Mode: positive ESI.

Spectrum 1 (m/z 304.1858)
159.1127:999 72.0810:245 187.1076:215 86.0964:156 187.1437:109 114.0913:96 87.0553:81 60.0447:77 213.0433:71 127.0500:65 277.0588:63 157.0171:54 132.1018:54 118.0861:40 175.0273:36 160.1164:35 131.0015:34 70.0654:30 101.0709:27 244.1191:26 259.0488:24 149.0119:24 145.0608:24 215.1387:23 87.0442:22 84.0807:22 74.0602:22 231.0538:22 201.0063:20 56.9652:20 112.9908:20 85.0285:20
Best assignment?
Tentatively Ser-Val-Val, CC(C)C(NC(=O)C(NC(=O)C(N)CO)C(C)C)C(=O)O or a related isomer (C13H25N3O5, [M+H]+). RT = 39 s.
Fragment ions: 60.0447 C2H6NO+ | 72.0810 C4H10N+ | 86.0964 C5H12N+ | 87.0553 C3H7N2O+ | 114.0913 C6H12NO+ | 118.0861 C5H12NO2+ | 127.0500 C5H7N2O2+ | 132.1018 C6H14NO2+ | 159.1127 C7H15N2O2+ | 187.1076 C8H15N2O3+ | 187.1437 C9H19N2O2+
Ranked candidates for C13H25N3O5 [M+H]+: 62% Ser-Val-Val, CC(C)C(NC(=O)C(NC(=O)C(N)CO)C(C)C)C(=O)O | 38% none of these

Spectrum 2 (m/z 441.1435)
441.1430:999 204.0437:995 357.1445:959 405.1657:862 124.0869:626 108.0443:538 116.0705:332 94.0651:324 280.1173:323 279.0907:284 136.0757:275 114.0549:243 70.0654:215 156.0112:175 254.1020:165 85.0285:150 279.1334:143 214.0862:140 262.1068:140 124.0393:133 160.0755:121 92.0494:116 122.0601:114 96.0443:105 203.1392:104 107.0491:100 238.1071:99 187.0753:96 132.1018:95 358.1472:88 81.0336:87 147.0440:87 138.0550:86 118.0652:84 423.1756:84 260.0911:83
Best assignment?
[M+H]+ of C18H24N4O7S; best candidate, uncertain: Cc1cc(C)nc(NS(=O)(=O)c2ccc(NC3OC(CO)C(O)C(O)C3O)cc2)n1. RT = 42 s.
Fragment ions: 70.0654 C4H8N+ | 81.0336 C5H5O+ | 85.0285 C4H5O2+ | 92.0494 C6H6N+ | 94.0651 C6H8N+ | 96.0443 C5H6NO+ | 107.0491 C7H7O+ | 108.0443 C6H6NO+ | 114.0549 C5H8NO2+ | 116.0705 C5H10NO2+ | 118.0652 C8H8N+ | 122.0601 C7H8NO+ | 124.0393 C6H6NO2+ | 124.0869 C6H10N3+ | 132.1018 C6H14NO2+ | 136.0757 C8H10NO+ | 138.0550 C7H8NO2+ | 147.0440 C9H7O2+ | 156.0112 C6H6NO2S+ | 160.0755 C10H10NO+ | 187.0753 C12H11O2+ | 203.1392 C9H19N2O3+ | 238.1071 C12H16NO4+ | 254.1020 C12H16NO5+ | 262.1068 C14H16NO4+ | 279.0907 C12H15N4O2S+ | 279.1334 C14H19N2O4+ | 280.1173 C14H18NO5+ | 441.1430 C18H25N4O7S+ precursor
Ranked candidates for C18H24N4O7S [M+H]+: 66% Cc1cc(C)nc(NS(=O)(=O)c2ccc(NC3OC(CO)C(O)C(O)C3O)cc2)n1 | 34% none of these

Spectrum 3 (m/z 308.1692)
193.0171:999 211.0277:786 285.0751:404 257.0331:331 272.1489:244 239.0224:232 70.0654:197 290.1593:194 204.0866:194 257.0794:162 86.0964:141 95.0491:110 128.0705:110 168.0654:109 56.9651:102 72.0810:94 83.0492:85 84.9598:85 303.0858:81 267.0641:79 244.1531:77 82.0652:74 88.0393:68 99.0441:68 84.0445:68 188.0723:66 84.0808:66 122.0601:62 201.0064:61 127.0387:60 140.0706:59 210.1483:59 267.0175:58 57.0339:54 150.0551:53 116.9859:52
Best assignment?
Best ion formula, uncertain: C13H26NO7+. A better scan would help confirm this. Much of the strong signal is not assigned to this ion. RT = 45 s

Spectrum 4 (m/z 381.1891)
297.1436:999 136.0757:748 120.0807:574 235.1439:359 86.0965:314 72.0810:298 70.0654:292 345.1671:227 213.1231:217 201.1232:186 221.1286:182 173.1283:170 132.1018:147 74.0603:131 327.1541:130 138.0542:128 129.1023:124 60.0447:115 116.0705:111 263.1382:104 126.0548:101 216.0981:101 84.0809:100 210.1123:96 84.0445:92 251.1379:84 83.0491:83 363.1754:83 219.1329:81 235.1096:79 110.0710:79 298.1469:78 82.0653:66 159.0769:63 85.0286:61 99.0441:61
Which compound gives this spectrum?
Mass differences fit 2 H2O to 345.1671. Small ions: 173.1283 C8H17N2O2+, 136.0757 C8H10NO+, 132.1018 C6H14NO2+, 129.1023 C6H13N2O+, 126.0548 C6H8NO2+, 120.0807 C8H10N+, 116.0705 C5H10NO2+, 110.0710 C5H8N3+, 99.0441 C5H7O2+, 86.0965 C5H12N+, 85.0286 C4H5O2+, 84.0809 C5H10N+, 84.0445 C4H6NO+, 83.0491 C5H7O+, 82.0653 C5H8N+, 74.0603 C3H8NO+, 72.0810 C4H10N+, 70.0654 C4H8N+, 60.0447 C2H6NO+. Commonly read as 136.0757 (tyrosine immonium), 120.0807 (phenylalanine immonium), 86.0965 (leucine or isoleucine immonium), though other structures fit. RT = 40 s

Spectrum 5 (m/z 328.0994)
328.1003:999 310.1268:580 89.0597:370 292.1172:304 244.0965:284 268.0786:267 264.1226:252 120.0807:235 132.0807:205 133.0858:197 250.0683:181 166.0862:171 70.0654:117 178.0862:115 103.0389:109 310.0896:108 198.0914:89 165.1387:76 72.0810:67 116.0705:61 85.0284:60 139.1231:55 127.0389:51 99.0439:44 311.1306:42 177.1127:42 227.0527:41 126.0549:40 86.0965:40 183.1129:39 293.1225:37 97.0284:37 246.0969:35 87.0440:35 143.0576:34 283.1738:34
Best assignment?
Likely formula C12H19NO8 ([M+Na]+, ion C12H19NNaO8+). RT = 40 s.
Fragment ions: 70.0654 C4H8N+ | 72.0810 C4H10N+ | 85.0284 C4H5O2+ | 86.0965 C5H12N+ | 87.0440 C4H7O2+ | 89.0597 C4H9O2+ | 97.0284 C5H5O2+ | 99.0439 C5H7O2+ | 103.0389 C4H7O3+ | 116.0705 C5H10NO2+ | 120.0807 C8H10N+ | 126.0549 C6H8NO2+ | 127.0389 C6H7O3+ | 132.0807 C9H10N+ | 166.0862 C9H12NO2+ | 177.1127 C8H17O4+ | 178.0862 C10H12NO2+ | 227.0527 C8H12NaO6+ | 246.0969 C10H16NO6+ loss of C2H3NaO2 | 250.0683 C10H13NNaO5+ loss of C2H6O3 | 268.0786 C10H15NNaO6+ loss of C2H4O2 | 310.0896 C12H17NNaO7+ loss of H2O | 328.1003 C12H19NNaO8+ precursor

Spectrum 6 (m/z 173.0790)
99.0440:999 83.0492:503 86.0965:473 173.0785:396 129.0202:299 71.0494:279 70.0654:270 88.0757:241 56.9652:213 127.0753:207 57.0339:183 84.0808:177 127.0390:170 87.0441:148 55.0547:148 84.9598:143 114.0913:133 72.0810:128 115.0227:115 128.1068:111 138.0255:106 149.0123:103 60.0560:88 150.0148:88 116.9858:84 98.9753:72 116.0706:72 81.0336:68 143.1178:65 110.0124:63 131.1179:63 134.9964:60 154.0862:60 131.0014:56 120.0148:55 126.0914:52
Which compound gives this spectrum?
Small ions: 127.0753 C7H11O2+, 127.0390 C6H7O3+, 116.0706 C5H10NO2+, 99.0440 C5H7O2+, 87.0441 C4H7O2+, 83.0492 C5H7O+, 70.0654 C4H8N+. Commonly read as 70.0654 (proline immonium), though other structures fit. RT = 43 s

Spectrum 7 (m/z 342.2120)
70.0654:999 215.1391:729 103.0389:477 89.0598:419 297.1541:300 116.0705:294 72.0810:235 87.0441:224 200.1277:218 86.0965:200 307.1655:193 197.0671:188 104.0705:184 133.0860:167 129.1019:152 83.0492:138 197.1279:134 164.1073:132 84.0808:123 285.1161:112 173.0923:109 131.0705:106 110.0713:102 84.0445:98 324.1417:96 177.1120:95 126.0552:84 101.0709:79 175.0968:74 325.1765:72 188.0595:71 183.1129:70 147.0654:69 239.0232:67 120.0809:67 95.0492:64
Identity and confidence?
Best ion formula, uncertain: C14H32NO8+. A better scan would help confirm this. RT = 44 s.
Fragment ions: 83.0492 C5H7O+ | 87.0441 C4H7O2+ | 89.0598 C4H9O2+ | 95.0492 C6H7O+ | 103.0389 C4H7O3+ | 131.0705 C6H11O3+ | 147.0654 C6H11O4+ | 164.1073 C10H14NO+ | 175.0968 C8H15O4+ | 177.1120 C8H17O4+ | 297.1541 C12H25O8+ loss of C2H7N

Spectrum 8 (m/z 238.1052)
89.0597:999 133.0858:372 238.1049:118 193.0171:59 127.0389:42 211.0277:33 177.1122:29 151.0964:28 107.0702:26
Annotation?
Likely formula C10H17NO4 ([M+Na]+, ion C10H17NNaO4+). Another ion of the same compound would help confirm this. RT = 41 s.
Fragment ions: 89.0597 C4H9O2+ | 127.0389 C6H7O3+ | 238.1049 C10H17NNaO4+ precursor

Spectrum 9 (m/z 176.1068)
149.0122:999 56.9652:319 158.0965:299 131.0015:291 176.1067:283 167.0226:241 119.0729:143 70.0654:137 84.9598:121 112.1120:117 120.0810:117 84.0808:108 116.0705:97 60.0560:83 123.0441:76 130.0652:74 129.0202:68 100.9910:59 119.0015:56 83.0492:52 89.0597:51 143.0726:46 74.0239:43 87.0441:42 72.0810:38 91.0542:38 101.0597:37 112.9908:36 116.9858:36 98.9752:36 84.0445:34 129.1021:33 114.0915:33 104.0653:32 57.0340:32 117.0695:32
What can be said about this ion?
Best ion formula, uncertain: C11H14NO+. Much of the strong signal is not assigned to this ion. RT = 38 s

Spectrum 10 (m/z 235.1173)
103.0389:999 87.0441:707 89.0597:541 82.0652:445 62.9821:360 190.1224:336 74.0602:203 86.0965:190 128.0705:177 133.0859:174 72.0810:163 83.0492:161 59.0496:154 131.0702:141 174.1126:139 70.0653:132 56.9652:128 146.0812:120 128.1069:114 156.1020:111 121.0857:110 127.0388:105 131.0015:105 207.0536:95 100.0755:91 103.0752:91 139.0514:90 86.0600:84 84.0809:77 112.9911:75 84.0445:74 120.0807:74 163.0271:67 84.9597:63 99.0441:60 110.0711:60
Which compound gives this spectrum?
Mass differences fit C6H10O4 to 89.0597. Small ions: 174.1126 C8H16NO3+, 156.1020 C8H14NO2+, 131.0702 C6H11O3+, 128.1069 C7H14NO+, 128.0705 C6H10NO2+, 121.0857 C5H13O3+, 120.0807 C8H10N+, 110.0711 C5H8N3+, 103.0752 C5H11O2+, 103.0389 C4H7O3+, 100.0755 C5H10NO+, 99.0441 C5H7O2+, 89.0597 C4H9O2+, 87.0441 C4H7O2+, 86.0965 C5H12N+, 86.0600 C4H8NO+, 84.0809 C5H10N+, 84.0445 C4H6NO+, 83.0492 C5H7O+, 82.0652 C5H8N+, 74.0602 C3H8NO+, 72.0810 C4H10N+, 70.0653 C4H8N+, 59.0496 C3H7O+. Commonly read as 89.0597 (polyethylene glycol unit), 86.0965 (leucine or isoleucine immonium), though other structures fit. RT = 42 s

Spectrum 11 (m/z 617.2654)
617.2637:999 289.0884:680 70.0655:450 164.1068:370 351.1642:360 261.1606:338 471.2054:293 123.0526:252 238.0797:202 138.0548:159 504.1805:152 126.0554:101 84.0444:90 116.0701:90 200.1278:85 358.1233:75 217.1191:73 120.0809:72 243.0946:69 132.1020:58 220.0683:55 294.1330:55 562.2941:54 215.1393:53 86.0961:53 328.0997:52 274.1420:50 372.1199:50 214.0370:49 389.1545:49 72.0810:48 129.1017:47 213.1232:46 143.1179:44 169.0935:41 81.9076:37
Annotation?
Best ion formula, uncertain: C24H42N4NaO13+. Another ion of the same compound would help confirm this. RT = 41 s.
Fragment ions: 70.0655 C4H8N+ | 72.0810 C4H10N+ | 84.0444 C4H6NO+ | 86.0961 C5H12N+ | 116.0701 C5H10NO2+ | 120.0809 C8H10N+ | 123.0526 C4H8N2NaO+ | 126.0554 C6H8NO2+ | 129.1017 C6H13N2O+ | 132.1020 C6H14NO2+ | 138.0548 C7H8NO2+ | 143.1179 C7H15N2O+ | 164.1068 C10H14NO+ | 200.1278 C10H18NO3+ | 213.1232 C10H17N2O3+ | 215.1393 C10H19N2O3+ | 220.0683 C8H11N3NaO3+ | 238.0797 C8H13N3NaO4+ | 243.0946 C8H16N2NaO5+ | 274.1420 C14H21NNaO3+ | 294.1330 C15H20NO5+ | 471.2054 C18H32N4NaO9+ | 617.2637 C24H42N4NaO13+ precursor

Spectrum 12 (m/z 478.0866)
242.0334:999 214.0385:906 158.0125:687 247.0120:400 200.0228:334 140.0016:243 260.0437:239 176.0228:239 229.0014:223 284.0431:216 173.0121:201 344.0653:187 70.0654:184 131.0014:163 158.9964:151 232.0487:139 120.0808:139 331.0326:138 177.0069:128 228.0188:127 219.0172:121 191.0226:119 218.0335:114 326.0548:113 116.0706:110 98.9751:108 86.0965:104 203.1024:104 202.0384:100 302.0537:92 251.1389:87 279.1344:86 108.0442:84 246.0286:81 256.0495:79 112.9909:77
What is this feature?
Small ions: 120.0808 C8H10N+, 116.0706 C5H10NO2+, 108.0442 C6H6NO+, 86.0965 C5H12N+, 70.0654 C4H8N+. Commonly read as 70.0654 (proline immonium), though other structures fit. RT = 42 s

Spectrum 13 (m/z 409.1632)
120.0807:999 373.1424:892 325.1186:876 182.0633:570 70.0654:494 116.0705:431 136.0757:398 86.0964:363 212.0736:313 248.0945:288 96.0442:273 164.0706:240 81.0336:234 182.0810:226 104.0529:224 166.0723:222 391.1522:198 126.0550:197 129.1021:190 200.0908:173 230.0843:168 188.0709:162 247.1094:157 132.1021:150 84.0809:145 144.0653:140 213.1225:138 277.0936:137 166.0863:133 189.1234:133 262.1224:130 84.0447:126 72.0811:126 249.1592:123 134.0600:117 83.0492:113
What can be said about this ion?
Mass differences fit H2O to 391.1522, 2 H2O to 373.1424, C6H10O5 to 247.1094. Tentative formulas, best first: C16H29N2O8S+ 0.78. Top candidate: [M+H]+ of C16H28N2O8S. If C16H29N2O8S+: fragment formulas: 391.1522 C16H27N2O7S+, 373.1424 C16H25N2O6S+, 249.1592 C14H21N2O2+, 248.0945 C10H18NO4S+, 230.0843 C10H16NO3S+, 213.1225 C10H17N2O3+, 212.0736 C10H14NO2S+, 200.0908 C9H14NO4+, 189.1234 C8H17N2O3+, 188.0709 C11H10NO2+, 182.0810 C9H12NO3+, 182.0633 C9H12NOS+, 166.0863 C9H12NO2+, 164.0706 C9H10NO2+, 144.0653 C6H10NO3+, 136.0757 C8H10NO+, 134.0600 C8H8NO+, 132.1021 C6H14NO2+, 129.1021 C6H13N2O+, 126.0550 C6H8NO2+, 120.0807 C8H10N+, 116.0705 C5H10NO2+, 104.0529 C4H10NS+, 96.0442 C5H6NO+, 86.0964 C5H12N+, 84.0809 C5H10N+, 84.0447 C4H6NO+, 83.0492 C5H7O+, 81.0336 C5H5O+, 72.0811 C4H10N+, 70.0654 C4H8N+. RT = 43 s

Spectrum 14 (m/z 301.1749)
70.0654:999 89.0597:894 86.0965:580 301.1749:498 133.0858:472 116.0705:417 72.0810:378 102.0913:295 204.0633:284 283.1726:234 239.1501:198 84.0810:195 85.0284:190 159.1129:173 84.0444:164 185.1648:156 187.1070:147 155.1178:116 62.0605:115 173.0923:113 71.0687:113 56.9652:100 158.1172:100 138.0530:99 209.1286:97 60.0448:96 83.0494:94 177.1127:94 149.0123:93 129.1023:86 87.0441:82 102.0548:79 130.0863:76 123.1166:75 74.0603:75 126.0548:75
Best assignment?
Likely formula C14H24N2O5 ([M+H]+, ion C14H25N2O5+). Likely class: Carboxylic acids and derivatives. A better scan would help confirm this. RT = 41 s.
Fragment ions: 60.0448 C2H6NO+ | 62.0605 C2H8NO+ | 70.0654 C4H8N+ | 72.0810 C4H10N+ | 74.0603 C3H8NO+ | 83.0494 C5H7O+ | 84.0444 C4H6NO+ | 84.0810 C5H10N+ | 85.0284 C4H5O2+ | 86.0965 C5H12N+ | 87.0441 C4H7O2+ | 89.0597 C4H9O2+ | 102.0548 C4H8NO2+ | 102.0913 C5H12NO+ | 116.0705 C5H10NO2+ | 123.1166 C9H15+ | 126.0548 C6H8NO2+ | 129.1023 C6H13N2O+ | 130.0863 C6H12NO2+ | 155.1178 C8H15N2O+ | 158.1172 C8H16NO2+ | 159.1129 C7H15N2O2+ | 173.0923 C7H13N2O3+ | 177.1127 C8H17O4+ | 185.1648 C10H21N2O+ | 187.1070 C8H15N2O3+ | 209.1286 C11H17N2O2+ loss of C3H8O3 | 301.1749 C14H25N2O5+ precursor

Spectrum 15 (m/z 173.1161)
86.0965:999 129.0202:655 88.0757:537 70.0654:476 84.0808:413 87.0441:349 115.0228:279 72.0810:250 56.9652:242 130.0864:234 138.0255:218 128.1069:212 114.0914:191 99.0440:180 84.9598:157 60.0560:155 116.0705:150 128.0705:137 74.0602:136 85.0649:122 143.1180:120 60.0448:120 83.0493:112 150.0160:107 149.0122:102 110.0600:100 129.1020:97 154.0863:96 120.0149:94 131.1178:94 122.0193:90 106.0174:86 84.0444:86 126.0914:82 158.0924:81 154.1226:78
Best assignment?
Small ions: 158.0924 C6H12N3O2+, 143.1180 C7H15N2O+, 131.1178 C6H15N2O+, 130.0864 C6H12NO2+, 129.1020 C6H13N2O+, 128.1069 C7H14NO+, 128.0705 C6H10NO2+, 126.0914 C7H12NO+, 116.0705 C5H10NO2+, 114.0914 C6H12NO+, 99.0440 C5H7O2+, 87.0441 C4H7O2+, 85.0649 C5H9O+, 83.0493 C5H7O+. RT = 39 s

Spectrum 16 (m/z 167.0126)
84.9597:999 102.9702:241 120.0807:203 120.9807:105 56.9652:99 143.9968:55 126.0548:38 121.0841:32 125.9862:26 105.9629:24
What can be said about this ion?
Probably not a sample metabolite as such: calcium adduct ion, CaC5H7N2O2+. RT = 42 s

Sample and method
Sample origin: Homo sapiens
Instrument: Q Exactive
Study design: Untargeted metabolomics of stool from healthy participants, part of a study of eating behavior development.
Run details: extract: ethanol-water (9:1); material: stool; clinical group: healthy; method: C18 RP-UHPLC, Q Exactive, positive mode
Data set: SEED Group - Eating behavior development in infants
